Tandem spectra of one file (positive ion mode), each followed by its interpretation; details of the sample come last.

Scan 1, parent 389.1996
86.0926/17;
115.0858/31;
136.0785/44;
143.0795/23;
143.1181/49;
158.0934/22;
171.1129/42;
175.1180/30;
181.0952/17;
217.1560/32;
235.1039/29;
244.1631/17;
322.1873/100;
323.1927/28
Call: Small ions: 143.1181 C7H15N2O+, 115.0858 C5H11N2O+. No confident formula. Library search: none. Retention 183 s.

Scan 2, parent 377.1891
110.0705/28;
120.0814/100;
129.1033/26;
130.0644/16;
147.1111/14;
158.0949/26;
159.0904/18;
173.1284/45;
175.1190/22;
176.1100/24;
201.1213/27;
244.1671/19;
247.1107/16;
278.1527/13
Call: Small ions: 159.0904 C10H11N2+, 130.0644 C9H8N+, 110.0705 C5H8N3+. Commonly read as 159.0904 (tryptophan immonium), 130.0644 (indole methylene), 110.0705 (histidine immonium), though other structures fit. No confident formula. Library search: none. Retention 184 s.

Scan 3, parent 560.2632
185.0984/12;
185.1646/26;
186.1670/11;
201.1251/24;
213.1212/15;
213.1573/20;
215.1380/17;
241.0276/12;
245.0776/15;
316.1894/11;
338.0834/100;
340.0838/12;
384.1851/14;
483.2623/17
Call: No confident formula. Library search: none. Retention 189 s.

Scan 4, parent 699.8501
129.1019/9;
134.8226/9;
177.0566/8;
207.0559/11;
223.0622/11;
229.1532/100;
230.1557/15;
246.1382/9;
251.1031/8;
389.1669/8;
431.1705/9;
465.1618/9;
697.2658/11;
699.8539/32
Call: Small ions: 129.1019 C6H13N2O+. No confident formula. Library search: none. Retention 203 s.

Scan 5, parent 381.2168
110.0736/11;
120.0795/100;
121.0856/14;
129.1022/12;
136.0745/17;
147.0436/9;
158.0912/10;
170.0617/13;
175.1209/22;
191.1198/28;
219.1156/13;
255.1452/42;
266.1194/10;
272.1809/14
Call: Small ions: 158.0912 C6H12N3O2+, 129.1022 C6H13N2O+. No confident formula. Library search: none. Retention 207 s.

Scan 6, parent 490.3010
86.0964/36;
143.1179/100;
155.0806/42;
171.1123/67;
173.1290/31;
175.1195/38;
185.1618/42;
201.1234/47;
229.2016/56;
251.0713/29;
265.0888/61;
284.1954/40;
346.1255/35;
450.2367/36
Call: Small ions: 171.1123 C8H15N2O2+, 143.1179 C7H15N2O+, 86.0964 C5H12N+. Commonly read as 86.0964 (leucine or isoleucine immonium), though other structures fit. No confident formula. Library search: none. Retention 210 s.

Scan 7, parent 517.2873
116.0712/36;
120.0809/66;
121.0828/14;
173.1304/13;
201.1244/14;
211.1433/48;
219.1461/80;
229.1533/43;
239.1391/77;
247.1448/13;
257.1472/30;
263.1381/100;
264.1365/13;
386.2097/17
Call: Small ions: 120.0809 C8H10N+. Commonly read as 120.0809 (phenylalanine immonium), though other structures fit. Formula candidates: C26H42N2NaO7+ 0.09. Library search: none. Retention 220 s.

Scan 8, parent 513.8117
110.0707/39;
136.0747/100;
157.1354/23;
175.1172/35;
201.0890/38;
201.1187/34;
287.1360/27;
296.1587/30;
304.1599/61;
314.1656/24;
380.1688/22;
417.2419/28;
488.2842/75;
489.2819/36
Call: Small ions: 110.0707 C5H8N3+. Commonly read as 110.0707 (histidine immonium), though other structures fit. No confident formula. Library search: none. Retention 221 s.

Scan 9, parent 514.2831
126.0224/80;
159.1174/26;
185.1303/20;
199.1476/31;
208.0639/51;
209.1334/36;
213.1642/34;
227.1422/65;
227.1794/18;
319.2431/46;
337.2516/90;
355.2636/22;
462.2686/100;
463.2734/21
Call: Ion formula C26H44NO7S+; adduct and structure open. Estimated probability 0.97. Retention 271 s.
Peak formulas, by exact mass: m/z 126.0224 C2H8NO3S+ | m/z 199.1476 C15H19+ | m/z 208.0639 C7H14NO4S+ | m/z 213.1642 C16H21+ | m/z 227.1422 C16H19O+ | m/z 227.1794 C17H23+ | m/z 319.2431 C21H35S+ (C5H9NO7 lost) | m/z 337.2516 C24H33O+ (C2H11NO6S lost)

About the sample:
Organism: Mus musculus
Instrument: maXis
This injection: background: antibiotic treated (ampicillin, vancomycin, neomycin, metronidazole); extract: methanol-water (7:3); health: healthy; treatment: gavage of Glycocholic acid; material: colon; method: C18 reverse phase, ESI positive, maXis Impact HD
Project: Antibiotic Mice All Tissue
